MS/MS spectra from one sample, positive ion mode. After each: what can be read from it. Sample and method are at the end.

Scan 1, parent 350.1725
large (above 15% of base peak): 86.0966 [C5H12N+] 70.0655 [C4H8N+] 248.1393 [C13H18N3O2+ loss of CH10O3S] 84.0809 [C5H10N+] 72.0811 [C4H10N+] 173.1287 [C8H17N2O2+ loss of C6H11NO3S] 143.1181 [C7H15N2O+] 129.1025 [C6H13N2O+] 116.0708 [C5H10NO2+] 120.0810 [C8H10N+] 136.0760 [C8H10NO+] | small (below 15%): 182.0815 [C9H12NO3+ loss of C5H16N2O2S] 130.0866 [C6H12NO2+] 110.0715 [C5H8N3+] 266.1497 [C13H20N3O3+ loss of CH8O2S] 201.1239 [C9H17N2O3+ loss of C5H11NO2S] 84.0446 [C4H6NO+] 150.0584 [C5H12NO2S+] 148.1144 [C7H18NS+] 165.0548 [C9H9O3+ loss of C5H19N3O2S] 350.1773 [C14H28N3O5S+ (precursor)] 171.1131 [C8H15N2O2+ loss of C6H13NO3S] 147.1151 222.1525 [C10H24NO2S+ loss of C4H4N2O3] 207.1163 [C8H19N2O2S+ loss of C6H9NO3] 60.0449 [C2H6NO+] 332.1286 87.0554 [C3H7N2O+] 74.0603 [C3H8NO+] 102.0562 [C4H8NO2+] 331.1282 87.0998 69.0702 [C5H9+] 221.0990 [C13H17OS+ loss of CH11N3O4] 60.0562 133.0321 [C5H9O2S+]
-> Likely formula C14H27N3O5S ([M+H]+, ion C14H28N3O5S+). A better scan would help confirm this. Retention time: 1.9 min.

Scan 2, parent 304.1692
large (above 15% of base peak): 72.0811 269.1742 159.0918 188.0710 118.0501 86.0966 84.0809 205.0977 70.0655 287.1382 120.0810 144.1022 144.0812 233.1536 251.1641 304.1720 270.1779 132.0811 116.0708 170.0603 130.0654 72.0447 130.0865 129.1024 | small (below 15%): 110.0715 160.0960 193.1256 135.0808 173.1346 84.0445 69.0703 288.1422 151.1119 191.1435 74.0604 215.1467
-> Fragments with one fitting formula: 144.0812 C10H10N+, 132.0811 C9H10N+, 130.0654 C9H8N+, 120.0810 C8H10N+, 118.0501 C4H8NO3+, 116.0708 C5H10NO2+, 86.0966 C5H12N+, 84.0809 C5H10N+, 84.0445 C4H6NO+, 74.0604 C3H8NO+, 72.0811 C4H10N+, 72.0447 C3H6NO+, 70.0655 C4H8N+, 69.0703 C5H9+. Often a marker: 130.0654 (indole methylene), 120.0810 (phenylalanine immonium), 86.0966 (leucine or isoleucine immonium); isomers are possible. Ranked ion formulas (unconfirmed): C13H26N3O3S+, score 0.15. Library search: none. Retention time: 2.0 min.

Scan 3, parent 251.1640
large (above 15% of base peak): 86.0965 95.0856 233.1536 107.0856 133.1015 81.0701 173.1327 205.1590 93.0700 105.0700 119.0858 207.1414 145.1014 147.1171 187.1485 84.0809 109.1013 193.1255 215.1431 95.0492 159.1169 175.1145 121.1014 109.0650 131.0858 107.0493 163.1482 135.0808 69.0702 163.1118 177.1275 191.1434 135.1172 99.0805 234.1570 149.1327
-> Precursor loses H2O to 233.1536, 2 H2O to 215.1431, CH2O2 to 205.1590, CH2O2 + H2O to 187.1485. Fragments with one fitting formula: 173.1327 C13H17+, 163.1482 C12H19+, 159.1169 C12H15+, 149.1327 C11H17+, 147.1171 C11H15+, 145.1014 C11H13+, 135.1172 C10H15+, 133.1015 C10H13+, 131.0858 C10H11+, 119.0858 C9H11+, 109.1013 C8H13+, 107.0856 C8H11+, 105.0700 C8H9+, 95.0856 C7H11+, 93.0700 C7H9+, 86.0965 C5H12N+, 84.0809 C5H10N+, 81.0701 C6H9+, 69.0702 C5H9+. Often a marker: 86.0965 (leucine or isoleucine immonium), 84.0809 (lysine or pipecolate immonium); isomers are possible. Formula: undetermined. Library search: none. Retention time: 2.0 min.

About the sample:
Organism or sample type: Mus musculus
Acquired on: Q-Exactive
Preparation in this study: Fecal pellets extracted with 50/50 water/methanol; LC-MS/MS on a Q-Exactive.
Treatment: room air control
Setting: On counter
Material: feces
Dose: 8 weeks
Medium: high-fat diet
Time: collection 1
Genotype: LDLR knockout
Latitude and longitude as deposited: 32.84 N, 117.26 W
Cage: 4
Extract: 50/50 water/methanol
Dataset: Mouse Fecal Metabolites
Tags: Mouse, Fecal, Feces
